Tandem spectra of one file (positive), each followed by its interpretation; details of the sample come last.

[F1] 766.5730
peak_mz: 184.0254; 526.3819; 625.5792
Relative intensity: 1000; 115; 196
Ion formula probably C44H81NO7P+. A better scan would help confirm this. Eluted at 1179 s.

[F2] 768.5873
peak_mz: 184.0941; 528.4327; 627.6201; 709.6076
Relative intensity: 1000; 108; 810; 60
Ion formula probably C44H83NO7P+. Eluted at 1235 s.

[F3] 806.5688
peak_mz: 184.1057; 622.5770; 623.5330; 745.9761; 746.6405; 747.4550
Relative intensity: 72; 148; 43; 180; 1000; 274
Ion formula probably C46H81NO8P+. A better scan would help confirm this. Much of the strong signal is not assigned to this ion. Eluted at 1120 s.

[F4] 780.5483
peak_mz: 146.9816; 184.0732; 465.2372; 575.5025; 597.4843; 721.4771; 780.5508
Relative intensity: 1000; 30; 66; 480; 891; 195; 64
Likely formula C42H80NO8P ([M+Na]+, ion C42H80NNaO8P+). Likely class: Glycerophospholipids. Eluted at 1149 s.
Peak formulas, by exact mass: 146.9816 C2H5NaO4P+; 465.2372 C23H39NaO6P+; 721.4771 C39H71NaO8P+ (loss of C3H9N); 780.5508 C42H80NNaO8P+ (precursor)

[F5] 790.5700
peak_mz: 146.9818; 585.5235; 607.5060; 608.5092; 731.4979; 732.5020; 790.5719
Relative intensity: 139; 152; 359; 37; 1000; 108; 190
Likely formula C44H82NO7P ([M+Na]+, ion C44H82NNaO7P+). Likely class: Glycerophospholipids. Eluted at 1200 s.
Peak formulas, by exact mass: 146.9818 C2H5NaO4P+; 585.5235 C39H69O3+; 731.4979 C41H73NaO7P+ (loss of C3H9N); 790.5719 C44H82NNaO7P+ (precursor)

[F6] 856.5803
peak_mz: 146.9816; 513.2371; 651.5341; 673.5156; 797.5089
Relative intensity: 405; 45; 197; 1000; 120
A weak lead: PC 40:6, C48H84NO8P, [M+Na]+. Eluted at 1216 s.
Peak formulas, by exact mass: 146.9816 C2H5NaO4P+; 513.2371 C27H39NaO6P+; 797.5089 C45H75NaO8P+ (loss of C3H9N)

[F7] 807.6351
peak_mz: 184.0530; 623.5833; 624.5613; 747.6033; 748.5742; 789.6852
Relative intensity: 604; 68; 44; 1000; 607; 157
Likely the lipid SM 42:5;O2 (C47H87N2O6P, [M+H]+). A better scan would help confirm this. Eluted at 1203 s.
Peak formulas, by exact mass: 747.6033 C46H84O5P+ (loss of CH4N2O); 748.5742 C45H81O6P+•

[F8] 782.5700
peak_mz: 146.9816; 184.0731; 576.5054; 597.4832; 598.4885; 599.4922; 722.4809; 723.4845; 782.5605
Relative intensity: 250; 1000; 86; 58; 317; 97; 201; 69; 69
Ion formula probably C42H82NNaO8P+. Likely class: Glycerophospholipids. Eluted at 1155 s.
Peak formulas, by exact mass: 146.9816 C2H5NaO4P+; 782.5605 C42H82NNaO8P+ (precursor)

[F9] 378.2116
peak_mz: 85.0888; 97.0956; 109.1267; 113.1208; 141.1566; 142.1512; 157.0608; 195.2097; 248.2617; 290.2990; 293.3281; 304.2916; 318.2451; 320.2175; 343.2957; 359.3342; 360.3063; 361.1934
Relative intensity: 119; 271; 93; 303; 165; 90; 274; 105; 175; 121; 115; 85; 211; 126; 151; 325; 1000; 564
Ion formula probably C17H32NO8+. A better scan would help confirm this. Much of the strong signal is not assigned to this ion. Eluted at 1196 s.

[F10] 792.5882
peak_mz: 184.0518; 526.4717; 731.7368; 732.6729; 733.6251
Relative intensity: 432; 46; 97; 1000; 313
Ion formula probably C46H83NO7P+. Much of the strong signal is not assigned to this ion. Eluted at 1199 s.

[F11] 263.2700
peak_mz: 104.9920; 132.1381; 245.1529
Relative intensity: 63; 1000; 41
Ion formula probably C14H35N2O2+. Eluted at 1067 s.
Peak formulas, by exact mass: 132.1381 C7H18NO+ (loss of C7H17NO)

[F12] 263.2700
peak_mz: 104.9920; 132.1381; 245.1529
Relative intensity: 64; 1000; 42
Ion formula probably C14H35N2O2+. Eluted at 1089 s.
Peak formulas, by exact mass: 132.1381 C7H18NO+ (loss of C7H17NO)

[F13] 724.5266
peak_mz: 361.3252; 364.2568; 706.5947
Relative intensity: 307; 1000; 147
Ion formula probably C41H75NO7P+. A better scan would help confirm this. Much of the strong signal is not assigned to this ion. Eluted at 1214 s.

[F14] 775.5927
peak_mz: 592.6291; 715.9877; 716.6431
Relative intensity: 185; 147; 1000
Ion formula probably C42H84N2O8P+. A better scan would help confirm this. Much of the strong signal is not assigned to this ion. Eluted at 1171 s.

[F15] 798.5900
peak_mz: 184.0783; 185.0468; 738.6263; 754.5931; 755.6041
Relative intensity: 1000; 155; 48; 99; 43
Composition C45H83NO8P+; not identified further. The selected precursor is its M+2 isotope peak. Eluted at 1191 s.

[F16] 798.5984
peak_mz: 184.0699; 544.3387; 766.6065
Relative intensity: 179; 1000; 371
Ion formula probably C45H85NO8P+. Eluted at 1167 s.
Peak formulas, by exact mass: 544.3387 C28H51NO7P+

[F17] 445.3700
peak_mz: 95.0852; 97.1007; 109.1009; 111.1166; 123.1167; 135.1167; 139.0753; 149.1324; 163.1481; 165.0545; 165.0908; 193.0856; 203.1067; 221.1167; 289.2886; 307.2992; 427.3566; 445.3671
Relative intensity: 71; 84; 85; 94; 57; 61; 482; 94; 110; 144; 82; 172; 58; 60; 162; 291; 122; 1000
Tentative formulas, best first: C26H53O3S+ (88% of fragment height). If right, neutral C26H52O3S, [M+H]+. Under C26H53O3S+: fragments: 307.2992 C21H39O+, 163.1481 C12H19+, 149.1324 C11H17+, 139.0753 C8H11O2+, 135.1167 C10H15+, 123.1167 C9H15+, 111.1166 C8H15+, 109.1009 C8H13+, 97.1007 C7H13+, 95.0852 C7H11+. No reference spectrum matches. Eluted at 1180 s.

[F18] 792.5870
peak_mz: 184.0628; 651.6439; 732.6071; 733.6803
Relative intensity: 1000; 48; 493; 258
Ion formula probably C46H83NO7P+. A better scan would help confirm this. Much of the strong signal is not assigned to this ion. Eluted at 1174 s.

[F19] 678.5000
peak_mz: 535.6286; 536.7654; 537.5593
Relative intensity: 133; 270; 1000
Likely inorganic or metal-containing ion. Eluted at 1085 s.

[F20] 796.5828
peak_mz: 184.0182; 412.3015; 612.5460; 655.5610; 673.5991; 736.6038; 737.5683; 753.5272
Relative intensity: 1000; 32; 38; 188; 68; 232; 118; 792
Ion formula probably C45H83NO8P+. Eluted at 1195 s.

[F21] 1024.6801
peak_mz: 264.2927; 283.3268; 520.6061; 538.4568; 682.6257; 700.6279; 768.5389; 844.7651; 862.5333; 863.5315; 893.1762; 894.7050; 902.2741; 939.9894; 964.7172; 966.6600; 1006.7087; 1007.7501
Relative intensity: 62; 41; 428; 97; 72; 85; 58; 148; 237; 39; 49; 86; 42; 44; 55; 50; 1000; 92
Ion formula probably C52H98NO18+. A better scan would help confirm this. Much of the strong signal is not assigned to this ion. Eluted at 1070 s.

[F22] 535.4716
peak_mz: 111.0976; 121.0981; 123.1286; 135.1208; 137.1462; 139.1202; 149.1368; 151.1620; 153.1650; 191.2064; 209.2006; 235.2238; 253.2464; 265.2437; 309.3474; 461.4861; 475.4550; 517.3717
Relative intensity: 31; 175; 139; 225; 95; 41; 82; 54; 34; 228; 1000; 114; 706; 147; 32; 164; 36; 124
Composition C34H63O4+; not identified further. A better scan would help confirm this. Eluted at 1082 s.

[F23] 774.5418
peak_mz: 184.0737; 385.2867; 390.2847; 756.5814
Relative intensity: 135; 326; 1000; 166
Ion formula probably C45H77NO7P+. Eluted at 1195 s.

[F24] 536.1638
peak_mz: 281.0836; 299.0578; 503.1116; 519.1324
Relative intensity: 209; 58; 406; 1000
Likely siloxane background ion. A better scan would help confirm this. Eluted at 1124 s.

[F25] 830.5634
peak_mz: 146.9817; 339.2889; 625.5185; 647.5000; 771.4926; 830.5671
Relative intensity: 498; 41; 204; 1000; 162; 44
Likely formula C46H82NO8P ([M+Na]+, ion C46H82NNaO8P+). Likely class: Glycerophospholipids. Eluted at 1135 s.
Peak formulas, by exact mass: 146.9817 C2H5NaO4P+; 339.2889 C21H39O3+; 625.5185 C41H69O4+; 771.4926 C43H73NaO8P+ (loss of C3H9N); 830.5671 C46H82NNaO8P+ (precursor)

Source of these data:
Organism or sample type: Homo sapiens
Acquired on: LTQ Velos ETD
Run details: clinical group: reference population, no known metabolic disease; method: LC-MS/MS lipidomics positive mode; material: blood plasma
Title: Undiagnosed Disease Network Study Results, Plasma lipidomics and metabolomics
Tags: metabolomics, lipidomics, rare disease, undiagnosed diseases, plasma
